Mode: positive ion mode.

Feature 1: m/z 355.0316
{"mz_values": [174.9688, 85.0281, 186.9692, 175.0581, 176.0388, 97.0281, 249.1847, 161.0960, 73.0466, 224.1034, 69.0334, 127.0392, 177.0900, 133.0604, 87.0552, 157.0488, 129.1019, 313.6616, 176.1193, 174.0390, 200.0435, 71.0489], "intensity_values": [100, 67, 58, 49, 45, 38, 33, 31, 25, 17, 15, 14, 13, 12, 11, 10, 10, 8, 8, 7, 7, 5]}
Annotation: Neutral losses: C6H12O6 to 174.9688. Small ions: 127.0392 C6H7O3+, 87.0552 C3H7N2O+, 85.0281 C4H5O2+, 69.0334 C4H5O+. RT = 78 s

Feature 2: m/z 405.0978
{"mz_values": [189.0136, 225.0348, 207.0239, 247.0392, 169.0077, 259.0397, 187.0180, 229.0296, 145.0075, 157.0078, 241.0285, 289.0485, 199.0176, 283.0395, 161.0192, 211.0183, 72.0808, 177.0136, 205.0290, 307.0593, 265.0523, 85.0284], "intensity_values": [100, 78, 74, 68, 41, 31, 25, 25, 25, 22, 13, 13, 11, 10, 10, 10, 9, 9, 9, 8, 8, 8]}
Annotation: Neutral losses: C6H10O4 to 259.0397, C6H12O6 to 225.0348. Small ions: 85.0284 C4H5O2+, 72.0808 C4H10N+. RT = 79 s

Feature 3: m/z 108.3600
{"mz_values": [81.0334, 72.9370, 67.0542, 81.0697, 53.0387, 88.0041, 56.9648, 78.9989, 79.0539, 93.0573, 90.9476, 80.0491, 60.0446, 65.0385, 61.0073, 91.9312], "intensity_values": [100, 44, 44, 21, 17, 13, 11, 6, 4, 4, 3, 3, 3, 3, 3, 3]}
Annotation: Not annotated. RT = 76 s

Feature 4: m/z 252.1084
{"mz_values": [136.0615, 72.0806, 120.0567, 118.0860, 149.0231, 216.0857, 85.0280, 97.0282, 234.0970, 127.0388, 163.0751, 188.0919, 174.9684], "intensity_values": [100, 23, 18, 15, 11, 9, 6, 6, 6, 5, 3, 2, 2], "ion": ["C5H6N5+", "C4H10N+", "", "", "", "", "C4H5O2+", "C5H5O2+", "", "C6H7O3+", "", "", ""]}
Annotation: Likely Deoxyadenosine, Nc1ncnc2c1ncn2C1CC(O)C(CO)O1 or a close isomer (C10H13N5O3, [M+H]+). RT = 79 s.
Candidates for C10H13N5O3 [M+H]+, with the chance of each: cordycepin, Nc1ncnc2c1ncn2C1OC(CO)CC1O: 0.27; Deoxyadenosine, Nc1ncnc2c1ncn2C1CC(O)C(CO)O1: 0.11; Oxetanocin A, Nc1ncnc2c1ncn2C1OC(CO)C1CO: 0.05; 5'-deoxyadenosine, CC1OC(n2cnc3c(N)ncnc32)C(O)C1O: 0.04; not listed: 0.53

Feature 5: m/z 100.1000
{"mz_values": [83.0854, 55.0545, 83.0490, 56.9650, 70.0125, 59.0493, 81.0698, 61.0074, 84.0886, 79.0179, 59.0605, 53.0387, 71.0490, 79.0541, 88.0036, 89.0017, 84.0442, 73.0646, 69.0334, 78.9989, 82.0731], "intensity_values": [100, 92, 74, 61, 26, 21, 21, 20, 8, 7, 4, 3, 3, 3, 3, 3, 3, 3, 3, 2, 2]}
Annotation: Small ions: 55.0545 C4H7+. RT = 77 s

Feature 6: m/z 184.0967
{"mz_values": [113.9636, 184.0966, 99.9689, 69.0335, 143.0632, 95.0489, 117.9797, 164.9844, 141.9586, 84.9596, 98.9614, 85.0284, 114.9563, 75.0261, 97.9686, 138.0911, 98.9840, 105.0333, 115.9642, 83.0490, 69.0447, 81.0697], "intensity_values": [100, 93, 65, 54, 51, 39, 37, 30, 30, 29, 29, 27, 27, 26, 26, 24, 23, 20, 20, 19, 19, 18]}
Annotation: Ion formula probably C9H14NO3+. The call may need more than this one scan. Much of the strong signal is not assigned to this ion. RT = 81 s

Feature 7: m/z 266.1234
{"mz_values": [248.1130, 230.1016, 191.0381, 177.0907, 158.9960, 98.0597, 85.0280, 182.0803, 168.0539, 97.0285, 87.0439, 200.0442, 86.0962, 98.9841, 132.0435, 73.0281, 133.0600, 116.0704, 132.1013, 86.0596, 69.0332, 147.0493], "intensity_values": [100, 45, 35, 26, 24, 23, 23, 22, 19, 17, 12, 12, 11, 10, 10, 9, 9, 9, 8, 8, 7, 7], "ion": ["C10H18NO6+ (loss of H2O)", "C10H16NO5+ (loss of 2 H2O)", "", "", "", "C5H8NO+", "C4H5O2+", "C9H12NO3+ (loss of CH8O4)", "", "C5H5O2+", "C4H7O2+", "", "C5H12N+", "", "C8H6NO+", "C3H5O2+", "", "C5H10NO2+", "C6H14NO2+", "C4H8NO+", "C4H5O+", ""]}
Annotation: Ion formula probably C10H20NO7+. RT = 80 s.
Candidates for C10H19NO7 [M+H]+, with the chance of each: 1-[(3-carboxypropyl)amino]-1-deoxy-fructofuranose, O=C(O)CCCNCC1(O)OC(CO)C(O)C1O: 0.15; O=C(O)CCCNC1C(O)OC(CO)C(O)C1O: 0.06; O=C(O)CCCNCC(=O)C(O)C(O)C(O)CO: 0.04; not listed: 0.75

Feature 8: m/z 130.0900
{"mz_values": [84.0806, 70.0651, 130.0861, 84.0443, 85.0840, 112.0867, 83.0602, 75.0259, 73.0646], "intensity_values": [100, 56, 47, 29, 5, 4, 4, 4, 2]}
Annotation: Unknown. RT = 76 s

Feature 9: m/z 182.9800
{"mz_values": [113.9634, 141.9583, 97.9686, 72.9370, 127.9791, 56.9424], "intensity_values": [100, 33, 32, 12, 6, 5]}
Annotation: Reads as inorganic or metal-containing ion. RT = 72 s

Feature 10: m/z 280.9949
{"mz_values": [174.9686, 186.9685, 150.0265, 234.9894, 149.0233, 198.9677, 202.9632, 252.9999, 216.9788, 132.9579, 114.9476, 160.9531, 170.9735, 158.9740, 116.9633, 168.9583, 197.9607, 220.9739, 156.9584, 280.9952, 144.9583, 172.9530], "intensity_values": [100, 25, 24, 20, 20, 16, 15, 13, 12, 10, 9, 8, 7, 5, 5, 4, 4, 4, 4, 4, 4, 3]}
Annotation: Reads as inorganic or metal-containing ion. RT = 72 s

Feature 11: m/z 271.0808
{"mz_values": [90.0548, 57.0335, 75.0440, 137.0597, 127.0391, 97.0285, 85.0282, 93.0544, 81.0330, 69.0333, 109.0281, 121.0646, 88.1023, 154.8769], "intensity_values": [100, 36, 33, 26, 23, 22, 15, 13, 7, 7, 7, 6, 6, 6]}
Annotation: Small ions: 127.0391 C6H7O3+, 121.0646 C8H9O+, 97.0285 C5H5O2+, 93.0544 C3H9O3+, 90.0548 C3H8NO2+, 85.0282 C4H5O2+, 75.0440 C3H7O2+, 69.0333 C4H5O+, 57.0335 C3H5O+. RT = 78 s

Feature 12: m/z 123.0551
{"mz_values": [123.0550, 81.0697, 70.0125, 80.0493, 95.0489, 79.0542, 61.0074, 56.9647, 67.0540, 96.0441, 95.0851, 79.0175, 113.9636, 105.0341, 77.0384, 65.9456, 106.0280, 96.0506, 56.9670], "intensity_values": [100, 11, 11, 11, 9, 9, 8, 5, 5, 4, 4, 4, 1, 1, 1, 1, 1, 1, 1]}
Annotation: Composition C6H7N2O+; not identified further. RT = 80 s

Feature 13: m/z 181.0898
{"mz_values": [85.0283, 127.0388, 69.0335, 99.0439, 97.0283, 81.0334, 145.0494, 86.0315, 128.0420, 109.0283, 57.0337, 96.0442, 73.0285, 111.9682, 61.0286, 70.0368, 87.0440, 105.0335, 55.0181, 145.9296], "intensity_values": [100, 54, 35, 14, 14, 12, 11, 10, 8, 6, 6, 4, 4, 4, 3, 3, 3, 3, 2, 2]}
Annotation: Unassigned. RT = 78 s

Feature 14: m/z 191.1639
{"mz_values": [59.0493, 105.9625, 110.0076, 57.0701, 119.0177, 149.9521, 128.0227, 102.0127, 101.0069, 125.9637, 84.9596, 154.9666, 174.0767, 101.0597, 98.9751, 128.9504, 150.0658, 122.9243, 143.0184, 174.0545, 120.0236, 96.9607], "intensity_values": [100, 28, 22, 17, 17, 13, 12, 10, 9, 8, 8, 7, 6, 4, 4, 4, 4, 4, 4, 3, 3, 3], "ion": ["C3H7O+", "", "", "C4H9+", "", "", "", "", "", "", "", "", "", "", "", "", "", "", "", "", "", ""]}
Annotation: Likely formula C10H22O3 ([M+H]+, ion C10H23O3+). RT = 73 s

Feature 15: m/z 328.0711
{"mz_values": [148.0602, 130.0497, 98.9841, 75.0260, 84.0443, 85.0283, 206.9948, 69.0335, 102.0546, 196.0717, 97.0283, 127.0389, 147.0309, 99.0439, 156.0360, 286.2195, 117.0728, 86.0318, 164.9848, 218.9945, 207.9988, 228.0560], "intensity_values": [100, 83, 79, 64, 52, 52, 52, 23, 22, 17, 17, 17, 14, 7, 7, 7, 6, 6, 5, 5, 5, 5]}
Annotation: Small ions: 130.0497 C5H8NO3+, 127.0389 C6H7O3+, 102.0546 C4H8NO2+, 99.0439 C5H7O2+, 97.0283 C5H5O2+, 85.0283 C4H5O2+, 84.0443 C4H6NO+, 69.0335 C4H5O+. RT = 80 s

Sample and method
Listed for the study as a whole: Bacteria, Fungi
MS platform: Q Exactive Plus
Study design: Thirty wood species were naturally inoculated, wetted and held at high humidity to study how wood extractive chemistry relates to microbial growth. Wood shavings and surface swab extracts were profiled by reverse phase LC-MS/MS.
Preparation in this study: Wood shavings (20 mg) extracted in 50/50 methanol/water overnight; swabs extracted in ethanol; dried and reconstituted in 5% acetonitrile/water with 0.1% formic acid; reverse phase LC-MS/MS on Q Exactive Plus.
Method: reverse phase LC-MS/MS, Q Exactive Plus
Material: wood shavings extract
Extract: 50% methanol soak
Project: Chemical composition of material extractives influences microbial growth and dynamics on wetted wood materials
